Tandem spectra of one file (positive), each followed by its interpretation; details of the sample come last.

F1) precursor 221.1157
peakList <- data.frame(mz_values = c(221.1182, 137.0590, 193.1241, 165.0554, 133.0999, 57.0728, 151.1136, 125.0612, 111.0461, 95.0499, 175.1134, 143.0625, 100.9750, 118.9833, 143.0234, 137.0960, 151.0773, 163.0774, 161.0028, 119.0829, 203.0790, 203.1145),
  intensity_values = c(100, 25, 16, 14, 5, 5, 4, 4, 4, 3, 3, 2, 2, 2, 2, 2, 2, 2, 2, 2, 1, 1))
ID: Tentative composition C13H17O3+. A better scan would help confirm this. It comes off at 0.8 min.

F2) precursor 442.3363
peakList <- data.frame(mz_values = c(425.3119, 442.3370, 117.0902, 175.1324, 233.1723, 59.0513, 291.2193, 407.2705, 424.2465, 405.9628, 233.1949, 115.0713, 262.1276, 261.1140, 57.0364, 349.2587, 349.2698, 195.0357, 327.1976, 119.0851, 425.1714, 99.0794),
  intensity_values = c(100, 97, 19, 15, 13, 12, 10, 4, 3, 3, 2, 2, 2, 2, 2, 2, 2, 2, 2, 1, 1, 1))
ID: Mass differences fit NH3 to 425.3119. No confident formula. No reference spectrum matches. It comes off at 0.6 min.

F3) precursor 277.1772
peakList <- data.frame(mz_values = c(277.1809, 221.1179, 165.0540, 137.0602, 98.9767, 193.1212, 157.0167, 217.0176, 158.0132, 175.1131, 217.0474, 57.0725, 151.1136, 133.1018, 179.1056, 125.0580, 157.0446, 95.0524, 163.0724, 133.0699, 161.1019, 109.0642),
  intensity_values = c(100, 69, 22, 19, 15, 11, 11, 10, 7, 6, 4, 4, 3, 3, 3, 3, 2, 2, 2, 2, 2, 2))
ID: Tentative composition C17H25O3+. A better scan would help confirm this. It comes off at 0.8 min.
Peak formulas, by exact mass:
m/z 277.1809 C17H25O3+ (precursor)
m/z 221.1179 C13H17O3+ loss of C4H8
m/z 175.1131 C12H15O+
m/z 165.0540 C9H9O3+
m/z 137.0602 C8H9O2+
m/z 133.1018 C10H13+

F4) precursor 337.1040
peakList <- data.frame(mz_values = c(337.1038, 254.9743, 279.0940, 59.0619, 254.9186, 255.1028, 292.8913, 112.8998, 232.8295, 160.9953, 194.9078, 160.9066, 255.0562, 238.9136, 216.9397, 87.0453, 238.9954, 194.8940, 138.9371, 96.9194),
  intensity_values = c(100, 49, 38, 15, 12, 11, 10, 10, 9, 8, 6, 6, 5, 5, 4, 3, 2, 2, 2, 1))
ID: Tentative composition C18H18NaO5+. Another ion of the same compound would help confirm this. It comes off at 0.5 min.

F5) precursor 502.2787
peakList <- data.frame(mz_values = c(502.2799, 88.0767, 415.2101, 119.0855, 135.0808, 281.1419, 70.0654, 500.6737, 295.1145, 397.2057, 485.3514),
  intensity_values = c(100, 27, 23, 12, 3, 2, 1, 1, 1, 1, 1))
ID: Small ions: 119.0855 C9H11+, 88.0767 C4H10NO+. Ranked ion formulas (unconfirmed): C28H40NO7+ 0.48. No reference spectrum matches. It comes off at 0.6 min.

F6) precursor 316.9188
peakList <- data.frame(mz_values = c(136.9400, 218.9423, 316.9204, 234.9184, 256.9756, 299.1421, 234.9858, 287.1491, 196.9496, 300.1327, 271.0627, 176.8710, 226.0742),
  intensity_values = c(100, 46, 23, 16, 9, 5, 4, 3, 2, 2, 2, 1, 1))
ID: Reads as salt cluster ion (C4H9O8PNaK2+). It comes off at 0.5 min.

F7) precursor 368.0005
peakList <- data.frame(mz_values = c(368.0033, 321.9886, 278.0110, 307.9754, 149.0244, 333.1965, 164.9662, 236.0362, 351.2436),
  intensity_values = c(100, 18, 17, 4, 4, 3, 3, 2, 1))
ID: Reads as inorganic or metal-containing ion. A better scan would help confirm this. It comes off at 0.5 min.

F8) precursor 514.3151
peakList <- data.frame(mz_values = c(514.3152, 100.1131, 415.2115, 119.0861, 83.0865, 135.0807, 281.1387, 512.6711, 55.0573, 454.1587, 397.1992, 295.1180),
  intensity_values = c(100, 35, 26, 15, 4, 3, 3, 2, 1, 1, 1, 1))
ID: Ranked ion formulas (unconfirmed): C30H44NO6+ 0.67. Assuming C30H44NO6+: peaks explained: 415.2115 C24H31O6+, 281.1387 C15H21O5+, 135.0807 C9H11O+, 119.0861 C9H11+, 100.1131 C6H14N+, 83.0865 C6H11+. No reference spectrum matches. It comes off at 0.7 min.

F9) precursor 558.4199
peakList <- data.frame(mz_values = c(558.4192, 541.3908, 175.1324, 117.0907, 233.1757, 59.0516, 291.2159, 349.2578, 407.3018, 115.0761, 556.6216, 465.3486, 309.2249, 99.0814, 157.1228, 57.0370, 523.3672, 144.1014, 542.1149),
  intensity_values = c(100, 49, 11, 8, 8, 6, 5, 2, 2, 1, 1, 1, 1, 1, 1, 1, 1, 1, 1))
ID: Composition C27H60NO10+; not identified further. A better scan would help confirm this. It comes off at 0.6 min.

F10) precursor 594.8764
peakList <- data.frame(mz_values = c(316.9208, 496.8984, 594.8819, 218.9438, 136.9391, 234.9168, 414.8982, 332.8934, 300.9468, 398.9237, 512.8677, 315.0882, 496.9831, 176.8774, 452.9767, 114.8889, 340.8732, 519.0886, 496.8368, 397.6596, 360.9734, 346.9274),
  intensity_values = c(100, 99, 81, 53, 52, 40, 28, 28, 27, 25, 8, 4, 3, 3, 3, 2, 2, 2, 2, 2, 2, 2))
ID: Reads as inorganic or metal-containing ion. It comes off at 0.4 min.

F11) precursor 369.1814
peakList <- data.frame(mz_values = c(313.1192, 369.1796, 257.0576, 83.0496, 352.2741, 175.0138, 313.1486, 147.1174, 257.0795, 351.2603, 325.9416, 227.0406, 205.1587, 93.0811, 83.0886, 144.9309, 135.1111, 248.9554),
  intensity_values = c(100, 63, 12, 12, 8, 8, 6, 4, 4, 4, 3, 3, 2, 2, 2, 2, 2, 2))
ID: Tentative composition C21H25N2O4+. It comes off at 0.9 min.
Peak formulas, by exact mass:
m/z 369.1796 C21H25N2O4+ (precursor)
m/z 313.1192 C17H17N2O4+ loss of C4H8
m/z 257.0576 C13H9N2O4+
m/z 83.0496 C5H7O+

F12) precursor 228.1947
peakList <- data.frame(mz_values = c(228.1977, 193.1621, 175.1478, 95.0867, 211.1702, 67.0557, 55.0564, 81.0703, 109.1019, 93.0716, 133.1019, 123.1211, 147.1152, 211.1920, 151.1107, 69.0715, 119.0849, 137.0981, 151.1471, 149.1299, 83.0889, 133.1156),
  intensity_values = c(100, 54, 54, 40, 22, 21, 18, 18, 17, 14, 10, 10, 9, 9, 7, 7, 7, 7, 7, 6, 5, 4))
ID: Composition C13H26NO2+; not identified further. It comes off at 0.6 min.

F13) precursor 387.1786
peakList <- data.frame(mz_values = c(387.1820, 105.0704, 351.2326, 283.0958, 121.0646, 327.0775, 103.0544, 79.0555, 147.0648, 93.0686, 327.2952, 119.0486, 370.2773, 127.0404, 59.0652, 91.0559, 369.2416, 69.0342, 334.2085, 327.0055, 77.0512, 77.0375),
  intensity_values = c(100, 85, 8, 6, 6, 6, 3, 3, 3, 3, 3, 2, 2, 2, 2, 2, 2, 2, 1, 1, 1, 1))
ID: Tentatively Cc1ccc(C2OC3COC(c4ccc(C)cc4)OC3C(C(O)CO)O2)cc1 (C22H26O6, [M+H]+). It comes off at 0.5 min.
Peak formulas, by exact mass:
m/z 387.1820 C22H27O6+ (precursor)
m/z 283.0958 C17H15O4+
m/z 121.0646 C8H9O+
m/z 105.0704 C8H9+
m/z 103.0544 C8H7+
m/z 79.0555 C6H7+
Chance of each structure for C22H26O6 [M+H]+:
Cc1ccc(C2OC3COC(c4ccc(C)cc4)OC3C(C(O)CO)O2)cc1, p=0.58
Cc1ccc(COC2OC3COC(c4ccc(C)cc4)OC3C(O)C2O)cc1, p=0.05
not listed, p=0.37

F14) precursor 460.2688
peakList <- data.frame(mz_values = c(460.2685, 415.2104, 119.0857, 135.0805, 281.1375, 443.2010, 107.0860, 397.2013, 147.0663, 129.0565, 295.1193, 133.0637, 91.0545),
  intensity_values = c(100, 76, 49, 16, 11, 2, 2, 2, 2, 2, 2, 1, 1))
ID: Tentative composition C26H38NO6+. It comes off at 0.8 min.
Peak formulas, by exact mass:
m/z 460.2685 C26H38NO6+ (precursor)
m/z 415.2104 C24H31O6+ loss of C2H7N
m/z 281.1375 C15H21O5+
m/z 135.0805 C9H11O+
m/z 119.0857 C9H11+

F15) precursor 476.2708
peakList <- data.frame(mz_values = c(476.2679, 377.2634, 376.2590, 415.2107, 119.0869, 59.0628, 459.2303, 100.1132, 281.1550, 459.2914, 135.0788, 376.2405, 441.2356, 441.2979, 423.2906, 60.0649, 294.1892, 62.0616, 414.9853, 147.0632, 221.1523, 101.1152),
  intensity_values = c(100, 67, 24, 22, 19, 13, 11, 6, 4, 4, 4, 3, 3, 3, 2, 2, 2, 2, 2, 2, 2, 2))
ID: Small ions: 119.0869 C9H11+, 100.1132 C6H14N+. No confident formula. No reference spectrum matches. It comes off at 0.6 min.

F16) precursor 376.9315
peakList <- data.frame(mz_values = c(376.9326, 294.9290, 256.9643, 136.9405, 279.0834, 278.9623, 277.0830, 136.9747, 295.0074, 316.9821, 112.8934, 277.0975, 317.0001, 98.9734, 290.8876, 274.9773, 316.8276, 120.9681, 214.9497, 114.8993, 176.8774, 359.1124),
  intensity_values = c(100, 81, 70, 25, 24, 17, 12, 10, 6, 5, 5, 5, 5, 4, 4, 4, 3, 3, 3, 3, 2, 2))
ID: Reads as inorganic or metal-containing ion. It comes off at 0.5 min.

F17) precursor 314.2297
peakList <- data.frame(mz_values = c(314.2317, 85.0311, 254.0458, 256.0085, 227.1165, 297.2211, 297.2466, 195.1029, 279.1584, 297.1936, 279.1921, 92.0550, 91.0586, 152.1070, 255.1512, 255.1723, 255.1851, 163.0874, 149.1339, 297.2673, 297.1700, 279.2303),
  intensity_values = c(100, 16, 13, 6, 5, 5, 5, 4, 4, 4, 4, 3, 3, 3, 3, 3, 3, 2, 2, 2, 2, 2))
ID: Tentative composition C17H32NO4+. A better scan would help confirm this. It comes off at 0.5 min.

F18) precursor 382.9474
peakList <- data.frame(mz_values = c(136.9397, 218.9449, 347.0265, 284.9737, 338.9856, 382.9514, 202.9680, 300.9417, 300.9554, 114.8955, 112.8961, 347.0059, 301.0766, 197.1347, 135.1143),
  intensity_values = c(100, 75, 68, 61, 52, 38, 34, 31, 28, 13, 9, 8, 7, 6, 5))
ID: Reads as inorganic or metal-containing ion. It comes off at 0.5 min.

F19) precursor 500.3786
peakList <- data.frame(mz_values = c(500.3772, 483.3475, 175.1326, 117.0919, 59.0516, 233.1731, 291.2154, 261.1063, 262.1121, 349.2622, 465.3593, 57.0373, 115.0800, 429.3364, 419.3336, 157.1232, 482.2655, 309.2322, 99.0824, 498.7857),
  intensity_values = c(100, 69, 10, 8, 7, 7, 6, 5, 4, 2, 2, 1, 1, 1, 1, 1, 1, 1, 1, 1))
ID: Composition C24H54NO9+; not identified further. A better scan would help confirm this. It comes off at 0.6 min.

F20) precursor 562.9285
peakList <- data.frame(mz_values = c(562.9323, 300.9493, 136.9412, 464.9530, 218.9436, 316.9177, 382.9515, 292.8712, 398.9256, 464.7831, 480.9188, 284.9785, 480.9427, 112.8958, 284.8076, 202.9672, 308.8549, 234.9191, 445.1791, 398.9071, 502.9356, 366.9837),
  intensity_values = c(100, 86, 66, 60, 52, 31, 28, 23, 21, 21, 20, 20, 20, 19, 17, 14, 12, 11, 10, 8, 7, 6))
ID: Reads as inorganic or metal-containing ion. It comes off at 0.4 min.

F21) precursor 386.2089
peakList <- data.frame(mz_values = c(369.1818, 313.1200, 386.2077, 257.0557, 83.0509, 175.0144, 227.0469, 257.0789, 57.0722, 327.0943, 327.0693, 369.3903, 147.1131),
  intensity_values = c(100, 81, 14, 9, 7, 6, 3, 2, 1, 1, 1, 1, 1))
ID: Tentative composition C19H33NO5P+. It comes off at 0.9 min.
Peak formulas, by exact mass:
m/z 386.2077 C19H33NO5P+ (precursor)
m/z 369.1818 C19H30O5P+ loss of NH3
m/z 313.1200 C15H22O5P+ loss of C4H11N

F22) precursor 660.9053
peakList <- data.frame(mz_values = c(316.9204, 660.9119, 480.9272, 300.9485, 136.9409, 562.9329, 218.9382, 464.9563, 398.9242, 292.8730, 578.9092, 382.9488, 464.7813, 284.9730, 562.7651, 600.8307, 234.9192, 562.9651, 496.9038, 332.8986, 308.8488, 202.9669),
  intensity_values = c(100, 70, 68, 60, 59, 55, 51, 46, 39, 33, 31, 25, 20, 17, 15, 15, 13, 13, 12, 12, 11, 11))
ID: Reads as inorganic or metal-containing ion. It comes off at 0.4 min.

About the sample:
Organism: Homo sapiens
Study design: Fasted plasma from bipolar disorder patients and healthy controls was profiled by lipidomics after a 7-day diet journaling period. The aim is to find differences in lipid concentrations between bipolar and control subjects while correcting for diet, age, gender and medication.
Clinical group: bipolar disorder (type I)
Method: positive mode QTOF
Material: fasted plasma
Dataset: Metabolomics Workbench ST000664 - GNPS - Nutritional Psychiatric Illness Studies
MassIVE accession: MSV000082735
